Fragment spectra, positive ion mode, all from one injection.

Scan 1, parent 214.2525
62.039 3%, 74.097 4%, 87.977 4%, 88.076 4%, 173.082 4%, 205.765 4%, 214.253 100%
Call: Ion C14H32N+, likely [M+H]+ of C14H31N; structure open. Retention time: 7.9 min.

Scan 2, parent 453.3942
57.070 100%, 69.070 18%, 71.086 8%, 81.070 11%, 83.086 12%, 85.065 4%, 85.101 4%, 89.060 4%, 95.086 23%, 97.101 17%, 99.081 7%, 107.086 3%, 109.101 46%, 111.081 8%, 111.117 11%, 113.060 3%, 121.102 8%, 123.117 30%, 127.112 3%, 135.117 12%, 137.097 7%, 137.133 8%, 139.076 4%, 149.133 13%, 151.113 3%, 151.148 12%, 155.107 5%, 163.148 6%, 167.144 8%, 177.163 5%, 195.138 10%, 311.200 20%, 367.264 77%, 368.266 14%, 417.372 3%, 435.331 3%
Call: Tentative composition C28H53O4+. Retention time: 5.7 min.

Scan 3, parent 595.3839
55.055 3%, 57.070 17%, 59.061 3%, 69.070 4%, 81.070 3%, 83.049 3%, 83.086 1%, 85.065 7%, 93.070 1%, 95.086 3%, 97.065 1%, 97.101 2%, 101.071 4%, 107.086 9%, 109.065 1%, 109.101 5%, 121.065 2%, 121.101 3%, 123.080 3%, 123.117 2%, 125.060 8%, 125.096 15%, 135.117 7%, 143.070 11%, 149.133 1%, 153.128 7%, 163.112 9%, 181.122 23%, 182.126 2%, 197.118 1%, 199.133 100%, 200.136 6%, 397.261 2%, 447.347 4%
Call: Assigned ions: 199.133 C11H19O3+, 181.122 C11H17O2+, 143.070 C7H11O3+, 125.096 C8H13O+, 107.086 C8H11+, 57.070 C4H9+. Ion C33H55O9+, likely [M+H]+ of C33H54O9; structure open. Retention time: 5.7 min.
Candidates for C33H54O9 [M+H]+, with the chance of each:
- 0.16 CCC1CC2CCC(O2)C(C)C(=O)OC(CC)CC2CCC(O2)C(C)C(=O)OC(CC)CC2CCC(O2)C(C)C(=O)O1 (in silico)
- 0.84 none of these

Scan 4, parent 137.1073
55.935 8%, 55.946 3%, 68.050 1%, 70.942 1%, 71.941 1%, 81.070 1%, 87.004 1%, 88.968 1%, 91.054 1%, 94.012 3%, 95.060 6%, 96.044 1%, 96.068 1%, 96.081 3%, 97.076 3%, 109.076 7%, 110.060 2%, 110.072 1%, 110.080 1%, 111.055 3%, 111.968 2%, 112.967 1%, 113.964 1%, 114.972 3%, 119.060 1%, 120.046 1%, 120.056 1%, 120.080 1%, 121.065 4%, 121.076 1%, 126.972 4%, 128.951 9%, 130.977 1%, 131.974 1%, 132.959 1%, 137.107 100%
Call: Precursor loses C2H4 to 109.076, C3H6 to 95.060. Main product ions: 109.076 C6H9N2+, 97.076 C5H9N2+, 96.081 C6H10N+, 95.060 C5H7N2+, 91.054 C7H7+, 81.070 C6H9+. Tentative composition C8H13N2+. Retention time: 8.3 min.

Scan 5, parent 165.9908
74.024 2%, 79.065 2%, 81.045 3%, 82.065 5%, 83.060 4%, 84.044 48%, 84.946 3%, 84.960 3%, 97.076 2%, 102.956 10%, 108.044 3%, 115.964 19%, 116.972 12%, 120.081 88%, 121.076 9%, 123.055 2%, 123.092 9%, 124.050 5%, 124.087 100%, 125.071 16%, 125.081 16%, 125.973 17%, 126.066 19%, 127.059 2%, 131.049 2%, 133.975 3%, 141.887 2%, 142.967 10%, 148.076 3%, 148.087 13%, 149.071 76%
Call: Unknown. Retention time: 6.9 min.

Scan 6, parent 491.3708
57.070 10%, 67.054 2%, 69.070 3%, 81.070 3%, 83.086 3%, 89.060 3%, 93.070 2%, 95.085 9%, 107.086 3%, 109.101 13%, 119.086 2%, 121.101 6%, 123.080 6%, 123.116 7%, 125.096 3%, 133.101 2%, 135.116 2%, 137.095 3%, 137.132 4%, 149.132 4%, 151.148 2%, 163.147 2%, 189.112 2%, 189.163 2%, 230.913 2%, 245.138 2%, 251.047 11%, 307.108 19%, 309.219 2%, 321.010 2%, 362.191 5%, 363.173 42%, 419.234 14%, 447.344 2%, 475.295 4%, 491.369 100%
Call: By mass alone: 123.116 C9H15+, 121.101 C9H13+, 109.101 C8H13+, 95.085 C7H11+, 57.070 C4H9+. Retention time: 5.7 min.

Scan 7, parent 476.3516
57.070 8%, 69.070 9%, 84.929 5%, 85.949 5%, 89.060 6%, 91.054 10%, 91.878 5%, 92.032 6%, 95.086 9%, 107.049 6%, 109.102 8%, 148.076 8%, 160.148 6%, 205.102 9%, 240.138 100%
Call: Formula candidates: C32H46NO2+ (75% of fragment height). Assuming C32H46NO2+: main product ions: 240.138 C16H18NO+, 205.102 C16H13+, 91.054 C7H7+, 69.070 C5H9+. Retention time: 5.9 min.

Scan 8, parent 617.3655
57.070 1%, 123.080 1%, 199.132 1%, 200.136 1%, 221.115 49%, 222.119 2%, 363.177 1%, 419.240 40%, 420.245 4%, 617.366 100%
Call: Tentative composition C33H54NaO9+. Retention time: 5.7 min.

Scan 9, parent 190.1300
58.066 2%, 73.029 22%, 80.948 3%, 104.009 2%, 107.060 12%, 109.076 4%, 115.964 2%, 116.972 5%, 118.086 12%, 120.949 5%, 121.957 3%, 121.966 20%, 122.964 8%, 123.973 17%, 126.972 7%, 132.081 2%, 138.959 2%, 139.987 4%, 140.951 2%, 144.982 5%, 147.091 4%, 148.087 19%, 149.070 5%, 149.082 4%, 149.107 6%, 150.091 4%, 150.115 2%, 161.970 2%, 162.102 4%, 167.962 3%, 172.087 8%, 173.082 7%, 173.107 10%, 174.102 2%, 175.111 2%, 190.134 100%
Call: By mass alone: 118.086 C5H12NO2+, 109.076 C6H9N2+, 58.066 C3H8N+. Retention time: 8.2 min.

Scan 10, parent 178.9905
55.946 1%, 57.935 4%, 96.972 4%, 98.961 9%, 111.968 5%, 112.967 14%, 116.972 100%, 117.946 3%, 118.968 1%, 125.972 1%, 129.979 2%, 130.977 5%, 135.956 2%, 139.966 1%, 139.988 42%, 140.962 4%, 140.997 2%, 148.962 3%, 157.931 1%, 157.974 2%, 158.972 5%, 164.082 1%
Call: Likely inorganic or metal-containing ion. Retention time: 8.2 min.

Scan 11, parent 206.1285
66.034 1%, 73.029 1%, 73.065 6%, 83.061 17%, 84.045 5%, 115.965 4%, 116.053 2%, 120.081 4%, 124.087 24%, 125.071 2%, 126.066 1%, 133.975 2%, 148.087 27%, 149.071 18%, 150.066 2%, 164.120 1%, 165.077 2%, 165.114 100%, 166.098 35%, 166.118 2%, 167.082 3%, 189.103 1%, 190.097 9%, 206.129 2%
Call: By mass alone: 84.045 C4H6NO+, 83.061 C4H7N2+, 73.065 C4H9O+. Retention time: 6.0 min.

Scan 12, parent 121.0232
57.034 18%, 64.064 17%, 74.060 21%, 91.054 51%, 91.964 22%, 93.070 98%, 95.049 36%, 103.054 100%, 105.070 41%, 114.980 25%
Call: Not annotated. Retention time: 6.3 min.

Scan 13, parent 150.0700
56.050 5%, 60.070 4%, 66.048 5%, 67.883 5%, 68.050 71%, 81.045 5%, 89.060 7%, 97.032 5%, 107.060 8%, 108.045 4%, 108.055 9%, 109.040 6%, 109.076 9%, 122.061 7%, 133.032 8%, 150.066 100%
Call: By mass alone: 89.060 C4H9O2+, 56.050 C3H6N+. Retention time: 6.3 min.

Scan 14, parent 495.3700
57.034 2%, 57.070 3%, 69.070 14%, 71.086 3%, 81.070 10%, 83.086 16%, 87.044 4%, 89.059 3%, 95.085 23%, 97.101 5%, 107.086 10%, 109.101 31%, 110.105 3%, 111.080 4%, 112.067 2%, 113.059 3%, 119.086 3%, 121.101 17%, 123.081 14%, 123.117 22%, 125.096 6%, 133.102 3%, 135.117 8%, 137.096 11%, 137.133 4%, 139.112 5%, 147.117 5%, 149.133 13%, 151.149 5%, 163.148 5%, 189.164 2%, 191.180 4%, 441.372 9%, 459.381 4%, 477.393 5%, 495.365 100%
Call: By mass alone: 123.117 C9H15+, 121.101 C9H13+, 109.101 C8H13+, 95.085 C7H11+, 83.086 C6H11+. Formula candidates: C29H51O6+ (92% of fragment height). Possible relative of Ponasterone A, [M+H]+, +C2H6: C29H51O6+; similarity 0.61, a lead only. Retention time: 5.8 min.

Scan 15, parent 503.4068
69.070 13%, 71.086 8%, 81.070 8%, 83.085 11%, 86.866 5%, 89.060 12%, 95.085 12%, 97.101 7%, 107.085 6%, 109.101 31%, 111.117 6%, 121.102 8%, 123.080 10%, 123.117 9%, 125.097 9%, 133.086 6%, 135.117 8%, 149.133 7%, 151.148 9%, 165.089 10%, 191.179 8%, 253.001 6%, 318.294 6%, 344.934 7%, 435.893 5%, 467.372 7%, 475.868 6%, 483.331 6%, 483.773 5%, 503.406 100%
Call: By mass alone: 109.101 C8H13+, 95.085 C7H11+, 89.060 C4H9O2+, 83.085 C6H11+, 69.070 C5H9+. Retention time: 5.7 min.

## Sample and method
Source given for the study: environmental samples
MS platform: Q Exactive
Preparation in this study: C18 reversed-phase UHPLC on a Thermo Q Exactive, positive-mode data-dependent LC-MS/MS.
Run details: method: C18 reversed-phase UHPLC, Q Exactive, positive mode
Data set: EMP 500 Metabolomics
